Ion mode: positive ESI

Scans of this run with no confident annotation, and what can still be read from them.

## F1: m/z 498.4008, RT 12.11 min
[85.1013,20] [C6H13+]
[87.0441,12] [C4H7O2+]
[89.0597,100] [C4H9O2+]
[117.0909,5] [C6H13O2+]
[133.0859,50] [C6H13O3+]
[177.1122,15] [C8H17O4+]
[243.2317,7] [C15H31O2+]
[327.2009,9] [C14H31O8+]
[481.3730,12] [C25H53O8+ (NH3 lost)]
Call: [M+NH4]+ of C25H52O8; a weak lead is CCCCCCCCCCCOCCOCCOCCOCCOCCOCCOCCO or something close to it.
Chance of each structure for C25H52O8 [M+NH4]+: 0.56 CCCCCCCCCCCOCCOCCOCCOCCOCCOCCOCCO; 0.44 not listed

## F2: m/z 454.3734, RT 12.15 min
[85.1012,20] [C6H13+]
[89.0597,100] [C4H9O2+]
[97.1013,4] [C7H13+]
[133.0859,50] [C6H13O3+]
[177.1122,15] [C8H17O4+]
[243.2317,8] [C15H31O2+]
[283.1747,14] [C12H27O7+]
[437.3473,18] [C23H49O7+ (NH3 lost)]
[447.3477,4]
Call: [M+NH4]+ of C23H48O7; a weak lead is CCCCCCCCCCCOCCOCCOCCOCCOCCOCCO or something close to it. Likely class: Organooxygen compounds.
Chance of each structure for C23H48O7 [M+NH4]+: 0.66 CCCCCCCCCCCOCCOCCOCCOCCOCCOCCO; 0.34 not listed

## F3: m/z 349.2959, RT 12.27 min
[83.0856,4] [C6H11+]
[85.1012,22] [C6H13+]
[89.0597,100]
[95.0853,6] [C7H11+]
[97.1011,5] [C7H13+]
[107.0700,5] [C4H11O3+]
[109.1012,5] [C8H13+]
[133.0859,33]
[149.0234,6]
[151.0964,5] [C6H15O4+]
[177.1122,7]
[195.1226,18] [C8H19O5+]
[331.2628,4]
Call: [M+H]+ of C19H40O5; a weak lead is 2-[2-[2-(2-undecoxyethoxy)ethoxy]ethoxy]ethanol, CCCCCCCCCCCOCCOCCOCCOCCO or something close to it. Likely class: Organooxygen compounds.
Chance of each structure for C19H40O5 [M+H]+: 0.55 2-[2-[2-(2-undecoxyethoxy)ethoxy]ethoxy]ethanol, CCCCCCCCCCCOCCOCCOCCOCCO; 0.05 2-[2-[2-[2-(3-methyldecoxy)ethoxy]ethoxy]ethoxy]ethanol, CCCCCCCC(C)CCOCCOCCOCCOCCO; 0.40 not listed

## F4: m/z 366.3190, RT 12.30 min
[81.0700,48] [C6H9+]
[83.0857,26] [C6H11+]
[85.1012,14] [C6H13+]
[89.0597,62]
[93.0699,21] [C7H9+]
[95.0491,22] [C6H7O+]
[95.0855,43] [C7H11+]
[97.1012,19] [C7H13+]
[107.0856,19] [C8H11+]
[109.1013,24] [C8H13+]
[119.0855,13] [C9H11+]
[121.1011,26] [C9H13+]
[123.1167,18] [C9H15+]
[125.0961,13] [C8H13O+]
[133.0861,22]
[133.1011,16] [C10H13+]
[135.1168,25] [C10H15+]
[141.1276,19] [C9H17O+]
[147.1169,14] [C11H15+]
[173.1328,14] [C13H17+]
[193.1589,18] [C13H21O+]
[195.1225,23] [C8H19O5+]
[209.1535,12]
[303.2677,61]
[321.2788,22]
[331.2630,87]
[348.2909,24]
[349.2712,100]
Call: Tentative composition C19H44NO5+. This scan alone may not settle the call.
Chance of each structure for C19H40O5 [M+NH4]+: 0.22 2-[2-[2-(2-undecoxyethoxy)ethoxy]ethoxy]ethanol, CCCCCCCCCCCOCCOCCOCCOCCO; 0.78 not listed

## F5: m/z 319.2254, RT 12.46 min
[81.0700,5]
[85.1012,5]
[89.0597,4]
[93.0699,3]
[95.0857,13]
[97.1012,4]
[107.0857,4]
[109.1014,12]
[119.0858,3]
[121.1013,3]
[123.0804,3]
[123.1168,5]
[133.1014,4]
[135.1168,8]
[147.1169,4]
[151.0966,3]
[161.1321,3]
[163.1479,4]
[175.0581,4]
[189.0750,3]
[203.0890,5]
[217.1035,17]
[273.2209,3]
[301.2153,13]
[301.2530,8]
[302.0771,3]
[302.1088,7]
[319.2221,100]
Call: Precursor loses H2O to 301.2153, CH2O2 to 273.2209. Low-mass fragments fit 163.1479 C12H19+, 161.1321 C12H17+, 147.1169 C11H15+, 135.1168 C10H15+, 133.1014 C10H13+, 123.1168 C9H15+, 121.1013 C9H13+, 119.0858 C9H11+, 109.1014 C8H13+, 107.0857 C8H11+, 97.1012 C7H13+, 95.0857 C7H11+, 93.0699 C7H9+, 89.0597 C4H9O2+, 85.1012 C6H13+, 81.0700 C6H9+.

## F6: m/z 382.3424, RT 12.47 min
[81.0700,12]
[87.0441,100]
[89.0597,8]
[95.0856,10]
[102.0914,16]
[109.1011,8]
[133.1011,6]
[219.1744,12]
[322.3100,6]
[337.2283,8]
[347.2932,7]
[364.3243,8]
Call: Ranked ion formulas (unconfirmed): C22H44N3O2+ (score 0.26, explains 72%). Low-mass fragments fit 133.1011 C10H13+, 109.1011 C8H13+, 102.0914 C5H12NO+, 95.0856 C7H11+, 89.0597 C4H9O2+, 87.0441 C4H7O2+, 81.0700 C6H9+.

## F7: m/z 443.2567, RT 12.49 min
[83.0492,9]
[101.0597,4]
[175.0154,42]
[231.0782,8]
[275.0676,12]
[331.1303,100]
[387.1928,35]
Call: Ranked ion formulas (unconfirmed): C23H40O6P+ (score 0.61, explains 97%). The first would be C23H39O6P as [M+H]+. Assuming C23H40O6P+: assigned ions: 387.1928 C19H32O6P+, 331.1303 C15H24O6P+, 275.0676 C11H16O6P+, 231.0782 C10H16O4P+, 175.0154 C6H8O4P+, 101.0597 C5H9O2+, 83.0492 C5H7O+. Precursor loses C4H8 to 387.1928.

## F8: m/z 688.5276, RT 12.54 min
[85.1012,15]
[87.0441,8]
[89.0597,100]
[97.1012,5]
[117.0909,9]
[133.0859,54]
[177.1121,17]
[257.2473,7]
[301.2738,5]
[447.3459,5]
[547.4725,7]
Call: Low-mass fragments fit 133.0859 C6H13O3+, 89.0597 C4H9O2+, 87.0441 C4H7O2+, 85.1012 C6H13+.
